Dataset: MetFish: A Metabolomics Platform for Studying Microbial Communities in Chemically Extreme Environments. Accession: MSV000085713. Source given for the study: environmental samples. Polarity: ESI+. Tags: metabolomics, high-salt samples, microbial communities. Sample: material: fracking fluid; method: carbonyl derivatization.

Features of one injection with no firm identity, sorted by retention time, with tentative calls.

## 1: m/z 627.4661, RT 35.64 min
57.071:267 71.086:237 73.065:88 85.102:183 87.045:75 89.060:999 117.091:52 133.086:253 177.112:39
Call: Tentatively CCCCCCCCCCCCOCCOCCOCCOCCOCCOCCOCCOCCOCCOCCO or a related isomer (C32H66O11, [M+H]+). Likely class: Organooxygen compounds. (p = 0.52).
Fragment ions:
  57.071 C4H9+
  71.086 C5H11+
  73.065 C4H9O+
  85.102 C6H13+
  87.045 C4H7O2+
  89.060 C4H9O2+
  117.091 C6H13O2+
  133.086 C6H13O3+
Chance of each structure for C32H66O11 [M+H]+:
  CCCCCCCCCCCCOCCOCCOCCOCCOCCOCCOCCOCCOCCOCCO: 0.32
  CC(C)CC(C)CC(CC(C)C)OCCOCCOCCOCCOCCOCCOCCOCCOCCOCCO: 0.05
  something else: 0.63

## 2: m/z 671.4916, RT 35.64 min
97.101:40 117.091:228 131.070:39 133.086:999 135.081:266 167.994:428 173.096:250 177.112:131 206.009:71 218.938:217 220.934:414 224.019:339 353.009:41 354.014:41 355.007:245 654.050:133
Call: C34H71O12+; most likely C34H70O12 as [M+H]+. No structure assigned. Likely class: Organooxygen compounds. (p = 0.84).
Fragment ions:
  117.091 C6H13O2+
  133.086 C6H13O3+
  135.081 C9H11O+
  173.096 C12H13O+
  177.112 C8H17O4+
Chance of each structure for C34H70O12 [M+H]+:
  CCCCCCCCCCCCOCCOCCOCCOCCOCCOCCOCCOCCOCCOCCOCCO: 0.47
  something else: 0.53

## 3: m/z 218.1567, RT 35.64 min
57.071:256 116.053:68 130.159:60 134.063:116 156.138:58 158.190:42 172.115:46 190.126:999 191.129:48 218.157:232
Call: Tentatively O-ethyl N,N-dibutylcarbamothioate, CCCCN(CCCC)C(=S)OCC (C11H23NOS, [M+H]+). (p = 0.59).
Fragment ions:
  57.071 C4H9+
  116.053 C5H10NS+
  130.159 C8H20N+ loss of C3H4OS
  134.063 C5H12NOS+ loss of C6H12
  156.138 C9H18NO+ loss of C2H6S
  158.190 C10H24N+ loss of COS
  172.115 C9H18NS+ loss of C2H6O
  190.126 C9H20NOS+ loss of C2H4
  218.157 precursor
Chance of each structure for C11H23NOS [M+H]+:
  O-ethyl N,N-dibutylcarbamothioate, CCCCN(CCCC)C(=S)OCC: 0.59
  Butylate, CCSC(=O)N(CC(C)C)CC(C)C: 0.09
  O-ethyl N,N-bis(2-methylpropyl)carbamothioate, CCOC(=S)N(CC(C)C)CC(C)C: 0.04
  S-ethyl N,N-dibutylcarbamothioate, CCCCN(CCCC)C(=O)SCC: 0.04
  something else: 0.24
